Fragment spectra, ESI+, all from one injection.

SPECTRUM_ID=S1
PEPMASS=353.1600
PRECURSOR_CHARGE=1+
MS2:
[335.1502,100]; [289.1440,89] [C17H21O4+ loss of CH2O2 + H2O]; [353.1607,89] [C18H25O7+ precursor]; [317.1390,88] [C18H21O5+ loss of 2 H2O]; [271.1332,64] [C17H19O3+ loss of CH6O4]; [229.1226,60] [C15H17O2+ loss of C3H8O5]; [243.1381,58] [C16H19O2+ loss of C2H6O5]; [173.0965,50] [C12H13O+ loss of C6H12O6]; [275.1285,47] [C16H19O4+ loss of C2H6O3]; [307.1551,46] [C17H23O5+ loss of CH2O2];
[289.1079,45] [C16H17O5+ loss of C2H8O2]; [215.1069,44] [C14H15O2+ loss of C4H10O5]; [145.1013,44]; [119.0856,42] [C9H11+]; [201.1275,42] [C14H17O+ loss of C4H8O6]; [187.1119,41] [C13H15O+ loss of C5H10O6]; [161.0961,40] [C11H13O+ loss of C7H12O6]; [157.1014,39] [C12H13+ loss of C6H12O7]; [203.1069,38] [C13H15O2+ loss of C5H10O5]; [247.1326,37] [C15H19O3+ loss of C3H6O4];
[159.1171,37] [C12H15+ loss of C6H10O7]; [219.1017,36] [C13H15O3+ loss of C5H10O4]; [201.0912,36] [C13H13O2+ loss of C5H12O5]; [243.1021,35] [C15H15O3+ loss of C3H10O4]; [261.1489,35] [C16H21O3+ loss of C2H4O4]; [189.0911,34] [C12H13O2+ loss of C6H12O5]; [335.1129,34]; [135.0806,34]
Result: Ion C18H25O7+, likely [M+H]+ of C18H24O7; structure open. Eluted at 5.1 min.

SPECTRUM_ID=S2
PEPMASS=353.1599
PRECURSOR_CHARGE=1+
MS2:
[353.1602,100] [C18H25O7+ precursor]; [317.1390,99] [C18H21O5+ loss of 2 H2O]; [289.1439,96] [C17H21O4+ loss of CH2O2 + H2O]; [335.1504,89]; [271.1332,72] [C17H19O3+ loss of CH6O4]; [229.1226,70] [C15H17O2+ loss of C3H8O5]; [243.1382,62] [C16H19O2+ loss of C2H6O5]; [307.1547,61] [C17H23O5+ loss of CH2O2]; [335.1129,56]; [289.1078,53] [C16H17O5+ loss of C2H8O2];
[215.1071,52] [C14H15O2+ loss of C4H10O5]; [173.0964,50] [C12H13O+ loss of C6H12O6]; [275.1285,50] [C16H19O4+ loss of C2H6O3]; [157.1013,50] [C12H13+ loss of C6H12O7]; [159.1169,47] [C12H15+ loss of C6H10O7]; [119.0856,46] [C9H11+]; [187.1118,45] [C13H15O+ loss of C5H10O6]; [203.1064,45] [C13H15O2+ loss of C5H10O5]; [145.1012,45]; [135.0806,44];
[201.1276,43] [C14H17O+ loss of C4H8O6]; [201.0913,43] [C13H13O2+ loss of C5H12O5]; [257.1179,43] [C16H17O3+ loss of C2H8O4]; [243.1018,43] [C15H15O3+ loss of C3H10O4]; [133.1012,42]; [299.1281,42] [C18H19O4+ loss of 3 H2O]; [161.0961,41] [C11H13O+ loss of C7H12O6]; [109.0649,41] [C7H9O+]
Result: Ion C18H25O7+, likely [M+H]+ of C18H24O7; structure open. Eluted at 5.0 min.
Candidates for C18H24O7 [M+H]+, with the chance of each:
CC1C(=O)OC2CC34C5CC(C(C)(C)C)C3C(O)OC4(C(=O)O5)C21O (0.08)
CC(O)C1OC(=O)CC2C1CC1OC(=O)C3(C)C(O)C4OC4C2(C)C13 (in silico) (0.07)
C=C(C)C1C2OC(=O)C1C1(O)C3OC3C3(CCC(C)(O)O3)C1(C)C2O (0.04)
none of these (0.81)

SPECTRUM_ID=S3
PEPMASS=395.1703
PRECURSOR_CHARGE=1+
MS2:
[377.1617,100]; [359.1497,97] [C20H23O6+ loss of 2 H2O]; [313.1439,93] [C19H21O4+ loss of CH6O4]; [395.1714,90] [C20H27O8+ precursor]; [331.1547,86] [C19H23O5+ loss of CH2O2 + H2O]; [285.1491,66] [C18H21O3+ loss of C2H6O5]; [271.1334,57] [C17H19O3+ loss of C3H8O5]; [331.1180,54] [C18H19O6+ loss of C2H8O2]; [341.1387,53] [C20H21O5+ loss of 3 H2O]; [229.1221,52] [C15H17O2+ loss of C5H10O6];
[299.1282,50] [C18H19O4+ loss of C2H8O4]; [257.1172,50] [C16H17O3+ loss of C4H10O5]; [285.1132,49] [C17H17O4+ loss of C3H10O4]; [109.0650,48] [C7H9O+]; [215.1069,48] [C14H15O2+ loss of C6H12O6]; [225.1276,47] [C16H17O+ loss of C4H10O7]; [135.0805,46]; [171.1167,46] [C13H15+]; [303.1602,46]; [157.1012,45] [C12H13+];
[377.1224,45]; [173.0961,44] [C12H13O+]; [349.1649,44] [C19H25O6+ loss of CH2O2]; [119.0856,44] [C9H11+]; [243.1027,43]; [289.1441,42] [C17H21O4+ loss of C3H6O4]; [253.1232,42] [C17H17O2+ loss of C3H10O6]; [189.0914,42] [C12H13O2+]
Result: Ion C20H27O8+, likely [M+H]+ of C20H26O8; structure open. Eluted at 5.1 min.

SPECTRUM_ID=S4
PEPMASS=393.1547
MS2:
[393.1543,100] [C20H25O8+ precursor]; [375.1453,82]; [329.1391,75] [C19H21O5+ loss of CH2O2 + H2O]; [347.1500,54] [C19H23O6+ loss of CH2O2]; [357.1334,49] [C20H21O6+ loss of 2 H2O]; [283.1335,47] [C18H19O3+ loss of C2H6O5]; [269.1175,46] [C17H17O3+ loss of C3H8O5]; [301.1444,42] [C18H21O4+ loss of C2H4O4]; [241.1223,41] [C16H17O2+ loss of C4H8O6]; [109.0648,40] [C7H9O+];
[255.1384,39] [C17H19O2+ loss of C3H6O6]; [311.1648,39]; [157.1014,37] [C12H13+]; [375.1846,36]; [311.1283,35] [C19H19O4+ loss of CH6O4]; [243.1385,35] [C16H19O2+ loss of C4H6O6]; [357.1718,32]; [107.0856,32] [C8H11+]; [287.1282,32] [C17H19O4+ loss of C3H6O4]; [211.1125,31] [C15H15O+ loss of C5H10O7];
[329.1758,31]; [95.0492,30] [C6H7O+]; [213.1279,30] [C15H17O+ loss of C5H8O7]; [135.0804,30]; [225.1274,30] [C16H17O+ loss of C4H8O7]; [145.1013,29]; [159.0806,29] [C11H11O+]; [119.0855,28] [C9H11+]
Result: Ion formula C20H25O8+; adduct and structure open. Eluted at 5.1 min.

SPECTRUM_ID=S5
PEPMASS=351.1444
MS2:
[351.1449,100] [C18H23O7+ precursor]; [333.1347,83]; [287.1289,73] [C17H19O4+ loss of CH2O2 + H2O]; [305.1394,54] [C17H21O5+ loss of CH2O2]; [241.1226,50] [C16H17O2+ loss of C2H6O5]; [259.1326,48] [C16H19O3+ loss of C2H4O4]; [315.1234,48] [C18H19O5+ loss of 2 H2O]; [333.1713,48]; [315.1596,43]; [287.1644,40];
[227.1069,40] [C15H15O2+ loss of C3H8O5]; [157.1013,38] [C12H13+ loss of C6H10O7]; [199.1120,38] [C14H15O+ loss of C4H8O6]; [269.1540,37]; [173.0961,37] [C12H13O+ loss of C6H10O6]; [245.1175,36] [C15H17O3+ loss of C3H6O4]; [171.1170,35] [C13H15+ loss of C5H8O7]; [217.1226,34] [C14H17O2+ loss of C4H6O5]; [109.0649,33] [C7H9O+]; [269.1179,33] [C17H17O3+ loss of CH6O4];
[213.1278,33] [C15H17O+ loss of C3H6O6]; [119.0857,30] [C9H11+]; [187.1118,30] [C13H15O+ loss of C5H8O6]; [273.1137,29]; [243.1385,29] [C16H19O2+ loss of C2H4O5]; [203.1063,29] [C13H15O2+ loss of C5H8O5]; [159.1173,28] [C12H15+ loss of C6H8O7]; [177.0910,27] [C11H13O2+ loss of C7H10O5]
Result: Ion C18H23O7+, likely [M+H]+ of C18H22O7; structure open. Eluted at 5.0 min.

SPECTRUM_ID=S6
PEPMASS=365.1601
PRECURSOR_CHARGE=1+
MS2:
[347.1510,100]; [301.1442,93] [C18H21O4+ loss of CH2O2 + H2O]; [365.1618,92] [C19H25O7+ precursor]; [133.1012,72]; [231.1381,70] [C15H19O2+ loss of C4H6O5]; [319.1557,64]; [329.1390,62] [C19H21O5+ loss of 2 H2O]; [283.1332,56] [C18H19O3+ loss of CH6O4]; [255.1380,54] [C17H19O2+ loss of C2H6O5]; [241.1222,54] [C16H17O2+ loss of C3H8O5];
[213.1272,49] [C15H17O+ loss of C4H8O6]; [273.1490,48] [C17H21O3+ loss of C2H4O4]; [171.1169,47] [C13H15+ loss of C6H10O7]; [199.1119,46] [C14H15O+ loss of C5H10O6]; [259.1334,45] [C16H19O3+ loss of C3H6O4]; [347.1139,44]; [157.1011,44] [C12H13+]; [227.1069,43] [C15H15O2+ loss of C4H10O5]; [173.0963,41] [C12H13O+ loss of C7H12O6]; [145.1012,41];
[119.0856,40] [C9H11+]; [107.0856,39] [C8H11+]; [135.1168,38] [C10H15+]; [301.1085,38]; [185.1327,37] [C14H17+ loss of C5H8O7]; [215.1072,36] [C14H15O2+ loss of C5H10O5]; [201.0909,36] [C13H13O2+ loss of C6H12O5]; [147.0806,35] [C10H11O+]
Result: Ion C19H25O7+, likely [M+H]+ of C19H24O7; structure open. Eluted at 4.9 min.

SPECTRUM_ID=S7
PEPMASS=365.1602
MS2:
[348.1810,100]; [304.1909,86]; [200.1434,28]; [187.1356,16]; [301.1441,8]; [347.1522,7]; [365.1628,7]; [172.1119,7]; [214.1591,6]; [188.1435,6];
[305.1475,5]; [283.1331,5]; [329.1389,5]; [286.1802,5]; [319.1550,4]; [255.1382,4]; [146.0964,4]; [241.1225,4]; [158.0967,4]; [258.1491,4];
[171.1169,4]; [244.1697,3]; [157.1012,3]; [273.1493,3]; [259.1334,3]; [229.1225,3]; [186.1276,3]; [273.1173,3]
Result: Ion C19H25O7+, likely [M+H]+ of C19H24O7; structure open. Some main peaks are unassigned, so the spectrum may be mixed. Eluted at 4.8 min.

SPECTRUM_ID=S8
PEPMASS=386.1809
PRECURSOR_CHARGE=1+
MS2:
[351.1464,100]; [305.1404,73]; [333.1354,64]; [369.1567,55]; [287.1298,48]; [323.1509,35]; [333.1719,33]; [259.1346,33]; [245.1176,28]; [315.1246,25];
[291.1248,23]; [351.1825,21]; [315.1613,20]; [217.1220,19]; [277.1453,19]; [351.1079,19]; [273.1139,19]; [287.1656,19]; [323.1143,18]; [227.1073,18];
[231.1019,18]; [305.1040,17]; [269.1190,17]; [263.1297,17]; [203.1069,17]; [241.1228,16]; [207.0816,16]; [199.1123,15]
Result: Ion formula C18H28NO8+; adduct and structure open. A better scan would help confirm this. Eluted at 5.0 min.

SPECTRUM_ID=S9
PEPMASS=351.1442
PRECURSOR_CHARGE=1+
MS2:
[351.1446,100] [C18H23O7+ precursor]; [333.1358,85]; [287.1286,68] [C17H19O4+ loss of CH2O2 + H2O]; [305.1394,56] [C17H21O5+ loss of CH2O2]; [259.1330,50] [C16H19O3+ loss of C2H4O4]; [241.1225,45] [C16H17O2+ loss of C2H6O5]; [171.1169,44] [C13H15+ loss of C5H8O7]; [315.1597,44]; [157.1013,42] [C12H13+ loss of C6H10O7]; [315.1230,41] [C18H19O5+ loss of 2 H2O];
[245.1174,40] [C15H17O3+ loss of C3H6O4]; [227.1071,38] [C15H15O2+ loss of C3H8O5]; [199.1120,38] [C14H15O+ loss of C4H8O6]; [333.1720,38]; [287.1645,36]; [269.1180,35] [C17H17O3+ loss of CH6O4]; [203.1068,32] [C13H15O2+ loss of C5H8O5]; [217.1229,32] [C14H17O2+ loss of C4H6O5]; [269.1541,31]; [173.0960,31] [C12H13O+ loss of C6H10O6];
[243.1383,31] [C16H19O2+ loss of C2H4O5]; [213.1277,30] [C15H17O+ loss of C3H6O6]; [143.0858,30] [C11H11+]; [145.1013,29]; [185.1328,29] [C14H17+ loss of C4H6O7]; [175.1119,28] [C12H15O+ loss of C6H8O6]; [109.0649,28] [C7H9O+]; [159.1170,28] [C12H15+ loss of C6H8O7]
Result: Ion C18H23O7+, likely [M+H]+ of C18H22O7; structure open. Eluted at 5.1 min.

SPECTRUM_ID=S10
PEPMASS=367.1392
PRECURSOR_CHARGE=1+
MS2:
[349.1285,100] [C18H21O7+ loss of H2O]; [367.1381,95] [C18H23O8+ precursor]; [303.1231,95] [C17H19O5+ loss of CH2O2 + H2O]; [349.1665,82]; [321.1341,80] [C17H21O6+ loss of CH2O2]; [331.1545,74]; [229.1224,73] [C15H17O2+ loss of C3H6O6]; [285.1484,73]; [331.1179,71] [C18H19O6+ loss of 2 H2O]; [285.1125,69] [C17H17O4+ loss of CH6O4];
[303.1595,67]; [257.1177,65] [C16H17O3+ loss of C2H6O5]; [275.1283,60] [C16H19O4+ loss of C2H4O4]; [215.1073,54] [C14H15O2+ loss of C4H8O6]; [173.0964,54] [C12H13O+ loss of C6H10O7]; [243.1018,52] [C15H15O3+ loss of C3H8O5]; [201.0912,51] [C13H13O2+ loss of C5H10O6]; [157.1012,50] [C12H13+]; [257.1538,50]; [243.1380,50] [C16H19O2+ loss of C2H4O6];
[171.1171,49] [C13H15+ loss of C5H8O8]; [109.0649,49] [C7H9O+]; [159.0805,48] [C11H11O+]; [161.0963,47] [C11H13O+]; [187.1120,47] [C13H15O+ loss of C5H8O7]; [119.0857,46] [C9H11+]; [135.0805,44]; [213.1278,44] [C15H17O+ loss of C3H6O7]
Result: Ion C18H23O8+, likely [M+H]+ of C18H22O8; structure open. Eluted at 4.9 min.
Candidates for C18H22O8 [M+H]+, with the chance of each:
CC(O)C1OC(=O)CC2=C1C(O)C1OC(=O)C3(C)C(O)C4OC4C2(C)C13 (0.10)
CC(O)c1oc(=O)cc2c1CC1OC(=O)C3(C)C(O)C(O)C(O)C2(C)C13 (in silico) (0.05)
CC(O)C1OC(=O)C(O)C2=C1C(O)C1OC(=O)C3(C)CC4OC4C2(C)C13 (in silico) (0.03)
none of these (0.82)

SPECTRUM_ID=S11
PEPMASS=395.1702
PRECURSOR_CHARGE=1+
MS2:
[377.1615,100]; [313.1440,90] [C19H21O4+ loss of CH6O4]; [331.1547,89] [C19H23O5+ loss of CH2O2 + H2O]; [395.1721,88] [C20H27O8+ precursor]; [359.1497,86] [C20H23O6+ loss of 2 H2O]; [271.1333,68] [C17H19O3+ loss of C3H8O5]; [341.1386,60] [C20H21O5+ loss of 3 H2O]; [285.1490,60] [C18H21O3+ loss of C2H6O5]; [331.1186,59] [C18H19O6+ loss of C2H8O2]; [157.1013,54] [C12H13+];
[317.1393,54] [C18H21O5+ loss of C2H6O3]; [299.1284,52] [C18H19O4+ loss of C2H8O4]; [229.1225,49] [C15H17O2+ loss of C5H10O6]; [215.1076,49] [C14H15O2+ loss of C6H12O6]; [109.0648,48] [C7H9O+]; [257.1181,47] [C16H17O3+ loss of C4H10O5]; [377.1226,47]; [267.1383,47] [C18H19O2+ loss of C2H8O6]; [159.0806,47] [C11H11O+]; [173.0961,46] [C12H13O+];
[349.1656,45] [C19H25O6+ loss of CH2O2]; [243.1010,45] [C15H15O3+ loss of C5H12O5]; [243.1384,45] [C16H19O2+ loss of C4H8O6]; [211.1123,43] [C15H15O+ loss of C5H12O7]; [145.1012,43]; [285.1132,42] [C17H17O4+ loss of C3H10O4]; [289.1440,42] [C17H21O4+ loss of C3H6O4]; [349.1273,41] [C18H21O7+ loss of C2H6O]
Result: Ion C20H27O8+, likely [M+H]+ of C20H26O8; structure open. Likely class: Prenol lipids. Eluted at 4.9 min.

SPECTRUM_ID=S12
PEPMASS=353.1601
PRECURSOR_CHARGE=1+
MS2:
[267.1858,100]; [289.1440,44] [C17H21O4+ loss of CH2O2 + H2O]; [335.1506,41]; [317.1390,34] [C18H21O5+ loss of 2 H2O]; [271.1334,29] [C17H19O3+ loss of CH6O4]; [353.1586,29] [C18H25O7+ precursor]; [243.1383,28] [C16H19O2+ loss of C2H6O5]; [229.1224,26] [C15H17O2+ loss of C3H8O5]; [289.1079,24] [C16H17O5+ loss of C2H8O2]; [215.1070,23] [C14H15O2+ loss of C4H10O5];
[335.1128,22]; [173.0961,20] [C12H13O+ loss of C6H12O6]; [201.0910,19] [C13H13O2+ loss of C5H12O5]; [243.1015,18] [C15H15O3+ loss of C3H10O4]; [161.0962,18] [C11H13O+ loss of C7H12O6]; [187.1119,18] [C13H15O+ loss of C5H10O6]; [157.1012,18] [C12H13+ loss of C6H12O7]; [171.1171,18] [C13H15+ loss of C5H10O7]; [261.1112,17]; [275.1288,17] [C16H19O4+ loss of C2H6O3];
[109.0648,17] [C7H9O+]; [159.1170,17] [C12H15+ loss of C6H10O7]; [307.1552,17]; [307.1185,17] [C16H19O6+ loss of C2H6O]; [145.1012,16]; [117.0700,16] [C9H9+]; [119.0857,15] [C9H11+]; [123.0805,15]
Result: Ion C18H25O7+, likely [M+H]+ of C18H24O7; structure open. Eluted at 4.9 min.

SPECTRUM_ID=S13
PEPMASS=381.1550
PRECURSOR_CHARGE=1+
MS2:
[363.1456,100]; [317.1390,85] [C18H21O5+ loss of CH2O2 + H2O]; [381.1550,77] [C19H25O8+ precursor]; [345.1339,75] [C19H21O6+ loss of 2 H2O]; [299.1284,73] [C18H19O4+ loss of CH6O4]; [271.1333,67] [C17H19O3+ loss of C2H6O5]; [257.1173,57] [C16H17O3+ loss of C3H8O5]; [229.1224,57] [C15H17O2+ loss of C4H8O6]; [289.1440,50] [C17H21O4+ loss of C2H4O4]; [335.1500,49] [C18H23O6+ loss of CH2O2];
[299.1646,48]; [215.1070,46] [C14H15O2+ loss of C5H10O6]; [173.0961,46] [C12H13O+]; [345.1706,44]; [185.1322,43] [C14H17+ loss of C5H8O8]; [303.1239,43]; [187.1118,41] [C13H15O+ loss of C6H10O7]; [243.1385,40] [C16H19O2+ loss of C3H6O6]; [171.1169,40] [C13H15+]; [363.1824,40];
[145.1013,40]; [109.0650,38] [C7H9O+]; [199.1121,38] [C14H15O+ loss of C5H10O7]; [211.1123,37] [C15H15O+ loss of C4H10O7]; [327.1231,36] [C19H19O5+ loss of 3 H2O]; [317.1755,36]; [183.1168,36] [C14H15+ loss of C5H10O8]; [239.1085,35]
Result: Ion C19H25O8+, likely [M+H]+ of C19H24O8; structure open. Eluted at 4.9 min.

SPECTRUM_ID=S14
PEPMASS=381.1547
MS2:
[363.1454,100]; [381.1548,99] [C19H25O8+ precursor]; [317.1393,98] [C18H21O5+ loss of CH2O2 + H2O]; [299.1284,73] [C18H19O4+ loss of CH6O4]; [271.1335,67] [C17H19O3+ loss of C2H6O5]; [345.1340,65] [C19H21O6+ loss of 2 H2O]; [335.1504,58]; [257.1179,55] [C16H17O3+ loss of C3H8O5]; [229.1227,54] [C15H17O2+ loss of C4H8O6]; [173.0963,47] [C12H13O+];
[303.1236,46] [C17H19O5+ loss of C2H6O3]; [215.1068,46] [C14H15O2+ loss of C5H10O6]; [289.1439,46] [C17H21O4+ loss of C2H4O4]; [157.1012,42] [C12H13+]; [275.1285,42] [C16H19O4+ loss of C3H6O4]; [299.1645,41]; [345.1711,38]; [243.1380,37] [C16H19O2+ loss of C3H6O6]; [159.1171,36] [C12H15+]; [145.1011,36];
[363.1835,36]; [201.0911,35] [C13H13O2+ loss of C6H12O6]; [187.1123,34] [C13H15O+ loss of C6H10O7]; [135.0805,34]; [203.1064,34] [C13H15O2+ loss of C6H10O6]; [285.1120,33] [C17H17O4+ loss of C2H8O4]; [211.1122,33] [C15H15O+ loss of C4H10O7]; [317.1755,33]
Result: Ion C19H25O8+, likely [M+H]+ of C19H24O8; structure open. Eluted at 5.0 min.

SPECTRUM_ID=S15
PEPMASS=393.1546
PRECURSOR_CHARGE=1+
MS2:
[393.1562,100] [C20H25O8+ precursor]; [375.1427,65]; [329.1392,61] [C19H21O5+ loss of CH2O2 + H2O]; [357.1339,50] [C20H21O6+ loss of 2 H2O]; [347.1505,46]; [301.1442,43] [C18H21O4+ loss of C2H4O4]; [311.1280,41] [C19H19O4+ loss of CH6O4]; [241.1223,40] [C16H17O2+ loss of C4H8O6]; [283.1333,37] [C18H19O3+ loss of C2H6O5]; [255.1387,36] [C17H19O2+ loss of C3H6O6];
[171.1170,32] [C13H15+]; [311.1646,32]; [315.1242,31]; [159.0805,31] [C11H11O+]; [357.1714,30]; [161.0959,30] [C11H13O+]; [329.1757,29]; [177.0910,29] [C11H13O2+]; [269.1522,29]; [119.0855,28] [C9H11+];
[213.1271,28] [C15H17O+ loss of C5H8O7]; [157.1011,28] [C12H13+]; [269.1177,28] [C17H17O3+ loss of C3H8O5]; [95.0491,27] [C6H7O+]; [375.1917,27]; [205.0856,27] [C12H13O3+ loss of C8H12O5]; [173.0961,26] [C12H13O+]; [109.0648,26] [C7H9O+]
Result: Ion formula C20H25O8+; adduct and structure open. Eluted at 5.0 min.

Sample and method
Source given for the study: environmental samples
Instrument: Q Exactive
Method: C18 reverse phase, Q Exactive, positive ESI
Extract: solid phase extraction (PPL), methanol
Material: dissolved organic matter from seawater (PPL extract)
Data set: Lab ETNP 2017 and 2018
